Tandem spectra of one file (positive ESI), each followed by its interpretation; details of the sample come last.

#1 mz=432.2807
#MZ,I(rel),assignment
86.0965,10,
87.0442,5,C4H7O2+
89.0598,100,C4H9O2+
90.0632,4,
133.0863,51,C6H13O3+
177.1124,11,C8H17O4+
415.2542,6,C18H39O10+ loss of NH3
Likely Nonaethylene glycol, OCCOCCOCCOCCOCCOCCOCCOCCOCCO (C18H38O10, [M+NH4]+). Likely class: Organooxygen compounds. Retention 2.5 min.
Possible structures for C18H38O10 [M+NH4]+ (probability): 0.86 Nonaethylene glycol, OCCOCCOCCOCCOCCOCCOCCOCCOCCO | 0.14 none of these

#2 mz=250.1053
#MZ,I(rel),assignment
59.0496,34,C3H7O+
81.0701,8,C6H9+
86.0966,20,C5H12N+
93.0700,12,C7H9+
95.0856,11,C7H11+
107.0857,8,C8H11+
117.0913,6,C6H13O2+
119.0860,8,C9H11+
120.0810,100,C8H10N+
131.0859,5,C10H11+
132.0480,18,
133.1016,9,C10H13+
135.1170,6,C10H15+
173.1329,8,
205.1589,9,
210.1107,7,
233.1538,11,
250.1055,19,C11H17NNaO4+ precursor
C11H17NNaO4+; most likely C11H17NO4 as [M+Na]+. No structure assigned. Another ion of the same compound would help confirm this. Retention 2.4 min.

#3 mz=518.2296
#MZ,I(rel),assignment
70.0655,100,C4H8N+
71.0688,6,
72.0811,10,C4H10N+
84.0446,16,C4H6NO+
84.0808,7,C5H10N+
86.0966,16,C5H12N+
87.0554,8,C3H7N2O+
111.0556,15,C5H7N2O+
120.0811,8,C8H10N+
175.0540,15,
176.0377,19,C6H10NO3S+
229.1548,87,C11H21N2O3+
230.1583,7,
270.1312,64,C17H20NS+
271.1350,17,
272.0700,16,C10H14N3O4S+
290.0810,11,C10H16N3O5S+
309.1445,17,C15H21N2O5+
C21H36N5O8S+; most likely C21H35N5O8S as [M+H]+. No structure assigned. Retention 2.5 min.

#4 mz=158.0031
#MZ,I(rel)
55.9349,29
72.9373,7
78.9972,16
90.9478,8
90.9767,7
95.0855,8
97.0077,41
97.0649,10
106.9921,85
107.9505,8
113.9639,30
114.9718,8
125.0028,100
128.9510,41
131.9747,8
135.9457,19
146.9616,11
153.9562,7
Probably not a sample metabolite as such: iron adduct ion, FeC5H10O2+. A better scan would help confirm this. Retention 2.4 min.

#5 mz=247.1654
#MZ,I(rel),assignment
60.0449,23,C2H6NO+
69.0703,9,C5H9+
85.0650,11,C5H9O+
86.0965,100,C5H12N+
101.0599,11,C5H9O2+
120.0812,10,C8H10N+
124.0872,37,
128.1073,11,C7H14NO+
133.1015,39,C10H13+
147.1171,15,
151.1119,19,C10H15O+ loss of CH8N2O3
160.1333,81,C8H18NO2+ loss of C3H5NO2
169.1226,9,C10H17O2+ loss of CH6N2O2
173.1288,85,C8H17N2O2+ loss of C3H6O2
175.1122,14,
193.1230,26,
211.1334,14,
247.1652,14,C11H23N2O4+ precursor
C11H23N2O4+; most likely C11H22N2O4 as [M+H]+. No structure assigned. A better scan would help confirm this. Retention 2.5 min.

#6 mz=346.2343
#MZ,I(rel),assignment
70.0655,6,C4H8N+
74.0603,8,C3H8NO+
86.0966,40,C5H12N+
87.1000,4,
101.0711,15,C4H9N2O+
120.0811,4,C8H10N+
123.0443,7,C7H7O2+
137.0239,5,C7H5O3+
137.0602,8,C8H9O2+
143.1183,22,C7H15N2O+
151.0756,7,C9H11O2+
181.0865,9,C10H13O3+
186.1495,6,C10H20NO2+
187.1445,100,C9H19N2O2+
188.1478,9,
215.1392,23,C10H19N2O3+
[M+H]+ of C16H31N3O5; a weak lead is Thr-Leu-Ile, CCC(C)C(NC(=O)C(CC(C)C)NC(=O)C(N)C(C)O)C(=O)O or something close to it. Likely class: Polypeptides. Retention 2.5 min.
Possible structures for C16H31N3O5 [M+H]+ (probability): 0.13 Thr-Ile-Ile, CCC(C)C(NC(=O)C(NC(=O)C(N)C(C)O)C(C)CC)C(=O)O | 0.07 Thr-Ile-Leu, CCC(C)C(NC(=O)C(N)C(C)O)C(=O)NC(CC(C)C)C(=O)O | 0.05 Thr-Leu-Ile, CCC(C)C(NC(=O)C(CC(C)C)NC(=O)C(N)C(C)O)C(=O)O | 0.75 none of these

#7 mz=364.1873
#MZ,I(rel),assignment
56.0500,9,C3H6N+
70.0655,100,C4H8N+
72.0811,11,C4H10N+
74.0603,9,C3H8NO+
84.0810,11,C5H10N+
86.0966,47,C5H12N+
104.0530,10,
120.0810,26,C8H10N+
136.0760,17,C8H10NO+
157.1336,35,C8H17N2O+
166.0864,9,C9H12NO2+
171.1130,28,C8H15N2O2+
185.1290,10,C9H17N2O2+
199.1083,9,C9H15N2O3+
217.1187,9,C9H17N2O4+
221.1287,14,C12H17N2O2+
263.1392,33,C14H19N2O3+
364.1866,13,C18H26N3O5+ precursor
[M+H]+ of C18H25N3O5; probably Thr-Pro-Phe, CC(O)C(N)C(=O)N1CCCC1C(=O)NC(Cc1ccccc1)C(=O)O or a near isomer. Likely class: Polypeptides. Retention 2.4 min.
Possible structures for C18H25N3O5 [M+H]+ (probability): 0.71 Thr-Pro-Phe, CC(O)C(N)C(=O)N1CCCC1C(=O)NC(Cc1ccccc1)C(=O)O | 0.29 none of these

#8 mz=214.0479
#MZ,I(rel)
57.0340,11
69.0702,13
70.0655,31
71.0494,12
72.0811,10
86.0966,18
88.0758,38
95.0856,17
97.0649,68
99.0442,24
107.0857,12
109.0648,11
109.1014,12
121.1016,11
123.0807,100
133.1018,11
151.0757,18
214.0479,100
Best ion formula, uncertain: C10H9NNaO3+. Another ion of the same compound would help confirm this. Retention 2.5 min.

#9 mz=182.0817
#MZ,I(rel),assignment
72.9373,7,
95.0856,6,C7H11+ loss of C2HNO3
98.0601,8,C5H8NO+ loss of C4H4O2
108.0809,5,C7H10N+ loss of C2H2O3
111.0806,24,C7H11O+ loss of C2HNO2
113.9639,100,
122.0602,31,C7H8NO+ loss of C2H4O2
123.0806,27,C8H11O+ loss of CHNO2
131.9745,26,
136.0760,32,C8H10NO+ loss of CH2O2
138.0917,8,C8H12NO+ loss of CO2
139.0757,5,C8H11O2+ loss of HNCO
141.9589,20,
154.0864,5,C8H12NO2+ loss of CO
159.9692,16,
164.0706,74,C9H10NO2+ loss of H2O
165.0741,7,
182.0815,66,C9H12NO3+ precursor
Best ion formula, uncertain: C9H12NO3+. Retention 2.4 min.

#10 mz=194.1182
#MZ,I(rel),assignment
59.0496,4,C3H7O+
73.0287,6,C3H5O2+
89.0598,20,
120.0810,100,C8H10N+ loss of C3H6O2
121.0844,8,
126.9723,5,
131.9513,4,
133.0861,5,
135.0445,8,C8H7O2+ loss of C3H9N
135.0808,5,C9H11O+ loss of C2H5NO
135.1171,10,C10H15+ loss of CHNO2
138.0668,6,
142.9785,5,
170.9730,7,
172.9778,4,
194.1180,24,C11H16NO2+ precursor
C11H16NO2+; most likely C11H15NO2 as [M+H]+. No structure assigned. A better scan would help confirm this. Retention 2.4 min.
Possible structures for C11H15NO2 [M+H]+ (probability): 0.18 Ethyl L-phenylalanate, CCOC(=O)C(N)Cc1ccccc1 | 0.82 none of these

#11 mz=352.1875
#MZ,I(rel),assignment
60.0448,7,C2H6NO+
72.0811,26,C4H10N+
86.0966,10,C5H12N+
114.0915,17,C6H12NO+
120.0811,20,C8H10N+
121.0651,6,C8H9O+
136.0761,36,C8H10NO+
140.0685,7,
159.1129,100,C7H15N2O2+
160.1162,7,
166.0865,22,C9H12NO2+
170.0812,6,C8H12NO3+
182.0818,9,C9H12NO3+
187.1082,20,C8H15N2O3+
193.0978,21,C10H13N2O2+
239.1368,22,
253.1183,7,C12H17N2O4+ loss of C5H9NO
253.1522,7,
[M+H]+ of C17H25N3O5; a weak lead is Ser-Val-Phe, CC(C)C(NC(=O)C(N)CO)C(=O)NC(Cc1ccccc1)C(=O)O or something close to it. Likely class: Polypeptides. Retention 2.5 min.
Possible structures for C17H25N3O5 [M+H]+ (probability): 0.41 Ser-Val-Phe, CC(C)C(NC(=O)C(N)CO)C(=O)NC(Cc1ccccc1)C(=O)O | 0.59 none of these

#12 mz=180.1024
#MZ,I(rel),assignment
71.0495,2,C4H7O+
73.0288,3,C3H5O2+
89.0598,2,
93.0701,2,C7H9+ loss of C3H5NO2
107.0858,2,C8H11+ loss of C2H3NO2
110.0603,45,C6H8NO+ loss of C4H6O
111.0636,2,
111.0807,2,C7H11O+ loss of C3H3NO
111.9685,6,
121.1014,4,C9H13+ loss of CHNO2
122.0604,3,C7H8NO+ loss of C3H6O
123.0807,43,C8H11O+ loss of C2H3NO
124.0841,2,
129.9793,2,
135.0808,2,C9H11O+ loss of CH3NO
136.0762,6,C8H10NO+ loss of C2H4O
164.0707,10,C9H10NO2+ loss of CH4
180.1022,100,C10H14NO2+ precursor
C10H14NO2+; most likely C10H13NO2 as [M+H]+. No structure assigned. Retention 2.5 min.
Possible structures for C10H13NO2 [M+H]+ (probability): 0.26 phenacetin, CCOc1ccc(NC(C)=O)cc1 | 0.74 none of these

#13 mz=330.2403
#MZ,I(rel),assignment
72.0811,100,C4H10N+
73.0844,5,
86.0966,28,C5H12N+
132.1023,4,C6H14NO2+
136.0762,5,C8H10NO+
171.1494,54,C9H19N2O+
172.1528,6,
173.1288,27,C8H17N2O2+
185.1653,13,C10H21N2O+
199.1447,18,C10H19N2O2+
201.1240,4,C9H17N2O3+
213.1601,5,C11H21N2O2+
231.1707,5,C11H23N2O3+ loss of C5H9NO
C16H32N3O4+; most likely C16H31N3O4 as [M+H]+. No structure assigned. Retention 2.5 min.
Possible structures for C16H31N3O4 [M+H]+ (probability): 0.29 Val-Val-Leu, CC(C)CC(NC(=O)C(NC(=O)C(N)C(C)C)C(C)C)C(=O)O | 0.18 Val-Val-Ile, CCC(C)C(NC(=O)C(NC(=O)C(N)C(C)C)C(C)C)C(=O)O | 0.53 none of these

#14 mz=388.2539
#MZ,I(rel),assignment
70.0655,35,
72.0811,39,
74.0603,9,
84.0809,18,
86.0966,87,
89.0598,100,C4H9O2+
91.8883,8,
100.0759,8,
120.0812,13,
129.1024,19,
132.0660,9,
132.1022,17,
133.0863,64,C6H13O3+
143.1181,8,
177.1124,15,C8H17O4+
187.1445,9,
225.1215,10,
371.2282,18,C16H35O9+ loss of NH3
Ion formula C16H38NO9+; adduct and structure open. Likely class: Organooxygen compounds. A better scan would help confirm this. Retention 2.3 min.

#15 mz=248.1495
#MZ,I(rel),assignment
72.0447,10,C3H6NO+
116.0344,5,C4H6NO3+
118.0864,100,C5H12NO2+
119.0898,6,
124.0760,5,C7H10NO+
184.0972,8,C9H14NO3+ loss of C2H8O2
202.1079,10,C9H16NO4+ loss of C2H6O
230.1387,11,C11H20NO4+ loss of H2O
248.1493,7,C11H22NO5+ precursor
Likely CCOC(=O)CCNC(=O)C(O)C(C)(C)CO (C11H21NO5, [M+H]+). Likely class: Carboxylic acids and derivatives. Retention 2.5 min.
Possible structures for C11H21NO5 [M+H]+ (probability): 0.74 CCOC(=O)CCNC(=O)C(O)C(C)(C)CO | 0.26 none of these

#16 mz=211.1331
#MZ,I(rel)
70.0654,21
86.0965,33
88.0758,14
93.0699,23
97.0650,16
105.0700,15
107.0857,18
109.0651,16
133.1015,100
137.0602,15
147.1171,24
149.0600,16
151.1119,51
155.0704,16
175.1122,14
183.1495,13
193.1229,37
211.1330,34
Losses from the precursor: H2O to 193.1229, C4H8 to 155.0704, C2H4O2 to 151.1119, CH2O2 + H2O to 147.1171. Fragments with one fitting formula: 155.0704 C8H11O3+, 151.1119 C10H15O+, 147.1171 C11H15+, 137.0602 C8H9O2+, 133.1015 C10H13+, 109.0651 C7H9O+, 107.0857 C8H11+, 105.0700 C8H9+, 97.0650 C6H9O+, 93.0699 C7H9+, 88.0758 C4H10NO+, 86.0965 C5H12N+. Commonly read as 86.0965 (leucine or isoleucine immonium), though other structures fit. Retention 2.5 min.

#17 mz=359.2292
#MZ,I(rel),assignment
70.0654,13,C4H8N+
86.0965,81,C5H12N+
87.0553,4,C3H7N2O+
87.0998,5,
132.1023,8,C6H14NO2+
141.1026,9,C7H13N2O+
155.1181,17,C8H15N2O+
183.1132,20,C9H15N2O2+
200.1399,100,C9H18N3O2+
201.1238,4,C9H17N2O3+
201.1435,10,
213.1238,4,C10H17N2O3+
228.1344,17,C10H18N3O3+
229.1547,8,C11H21N2O3+
325.1763,4,
[M+H]+ of C16H30N4O5; a weak lead is Asn-Leu-Ile, CCC(C)C(NC(=O)C(CC(C)C)NC(=O)C(N)CC(N)=O)C(=O)O or something close to it. Likely class: Polypeptides. Retention 2.5 min.

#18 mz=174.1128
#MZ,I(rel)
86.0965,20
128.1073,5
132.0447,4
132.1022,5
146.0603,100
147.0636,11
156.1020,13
C8H16NO3+; most likely C8H15NO3 as [M+H]+. No structure assigned. Some main peaks are unassigned, so the spectrum may be mixed. Retention 2.5 min.

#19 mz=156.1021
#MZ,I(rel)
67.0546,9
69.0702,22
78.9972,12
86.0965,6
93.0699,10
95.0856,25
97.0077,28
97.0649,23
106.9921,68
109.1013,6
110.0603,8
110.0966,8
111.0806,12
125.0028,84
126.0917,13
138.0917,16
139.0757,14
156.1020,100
C8H14NO2+; most likely C8H13NO2 as [M+H]+. No structure assigned. Retention 2.5 min.

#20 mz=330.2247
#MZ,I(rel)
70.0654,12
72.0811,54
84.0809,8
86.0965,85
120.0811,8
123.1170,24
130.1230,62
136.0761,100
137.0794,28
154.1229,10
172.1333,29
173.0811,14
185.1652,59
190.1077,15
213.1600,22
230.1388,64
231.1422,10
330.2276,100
Fragments with one fitting formula: 130.1230 C7H16NO+, 123.1170 C9H15+, 120.0811 C8H10N+, 86.0965 C5H12N+, 84.0809 C5H10N+, 72.0811 C4H10N+, 70.0654 C4H8N+. Commonly read as 86.0965 (leucine or isoleucine immonium), though other structures fit. Retention 2.4 min.

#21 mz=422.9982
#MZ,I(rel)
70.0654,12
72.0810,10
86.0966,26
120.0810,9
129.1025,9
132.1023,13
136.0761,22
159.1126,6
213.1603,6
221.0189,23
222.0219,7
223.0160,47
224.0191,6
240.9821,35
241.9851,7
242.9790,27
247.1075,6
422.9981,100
Fragments with one fitting formula: 136.0761 C8H10NO+, 132.1023 C6H14NO2+, 129.1025 C6H13N2O+, 120.0810 C8H10N+, 86.0966 C5H12N+, 72.0810 C4H10N+, 70.0654 C4H8N+. Commonly read as 136.0761 (tyrosine immonium), 120.0810 (phenylalanine immonium), 86.0966 (leucine or isoleucine immonium), though other structures fit. Retention 2.5 min.

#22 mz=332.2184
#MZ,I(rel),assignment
70.0655,36,C4H8N+
72.0811,100,C4H10N+
74.0603,32,C3H8NO+
86.0966,46,C5H12N+
128.1073,41,C7H14NO+
132.1023,23,C6H14NO2+
141.1028,14,C7H13N2O+
154.1228,7,C9H16NO+
169.0973,13,C8H13N2O2+
172.1334,20,C9H18NO2+
173.1288,85,C8H17N2O2+
174.1324,7,
187.1085,9,C8H15N2O3+
187.1440,11,C9H19N2O2+
201.1240,63,C9H17N2O3+
215.1389,13,C10H19N2O3+
233.1498,45,C10H21N2O4+ loss of C5H9NO
263.1391,17,
C15H30N3O5+; most likely C15H29N3O5 as [M+H]+. No structure assigned. Retention 2.4 min.
Possible structures for C15H29N3O5 [M+H]+ (probability): 0.07 Leu-Thr-Val, CC(C)CC(N)C(=O)NC(C(=O)NC(C(=O)O)C(C)C)C(C)O | 0.07 Val-Thr-Leu, CC(C)CC(NC(=O)C(NC(=O)C(N)C(C)C)C(C)O)C(=O)O | 0.86 none of these

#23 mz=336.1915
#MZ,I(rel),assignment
70.0655,16,C4H8N+
72.0811,66,C4H10N+
86.0966,23,C5H12N+
120.0811,34,C8H10N+
123.0443,44,C7H7O2+
143.1182,100,C7H15N2O+
166.0865,30,C9H12NO2+
171.1130,36,C8H15N2O2+
175.0757,33,C11H11O2+
225.1210,28,
271.1078,29,
273.1234,18,C15H17N2O3+ loss of C2H9NO
274.1073,61,
299.1274,16,
301.1187,26,
319.1289,32,
320.1131,50,
336.1899,15,C17H26N3O4+ precursor
[M+H]+ of C17H25N3O4; a weak lead is Ala-Val-Phe, CC(N)C(=O)NC(C(=O)NC(Cc1ccccc1)C(=O)O)C(C)C or something close to it. Retention 2.5 min.
Possible structures for C17H25N3O4 [M+H]+ (probability): 0.21 Ala-Val-Phe, CC(N)C(=O)NC(C(=O)NC(Cc1ccccc1)C(=O)O)C(C)C | 0.09 Gly-Leu-Phe, CC(C)CC(NC(=O)CN)C(=O)NC(Cc1ccccc1)C(=O)O | 0.70 none of these

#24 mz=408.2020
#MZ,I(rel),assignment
62.0605,53,C2H8NO+
70.0655,17,C4H8N+
84.0809,26,C5H10N+
86.0965,56,C5H12N+
123.0444,11,C7H7O2+
129.1026,32,
136.0761,55,C8H10NO+
147.0444,15,C9H7O2+
163.0755,30,C10H11O2+
165.0550,17,C9H9O3+
181.0864,15,C10H13O3+
182.0818,24,C9H12NO3+
183.1133,11,
189.0917,11,C12H13O2+
200.1401,15,
201.1239,100,
229.1186,15,
250.1187,34,
C21H30NO7+; most likely C21H29NO7 as [M+H]+. No structure assigned. Retention 2.3 min.

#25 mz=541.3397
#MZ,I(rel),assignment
70.0655,27,C4H8N+
72.0811,13,C4H10N+
86.0965,10,C5H12N+
98.0965,9,C6H12N+
112.1123,37,C7H14N+
129.1027,8,C6H13N2O+
129.1389,36,C7H17N2+
142.9485,10,
151.0757,9,C9H11O2+
191.0707,100,C11H11O3+
192.0737,16,
206.1182,8,C12H16NO2+
215.1391,7,C10H19N2O3+
247.1451,8,C14H19N2O2+
248.1283,18,C14H18NO3+
279.1340,8,C14H19N2O4+
377.2550,10,C20H33N4O3+
541.3405,31,C30H45N4O5+ precursor
C30H45N4O5+; most likely C30H44N4O5 as [M+H]+. No structure assigned. Retention 2.4 min.

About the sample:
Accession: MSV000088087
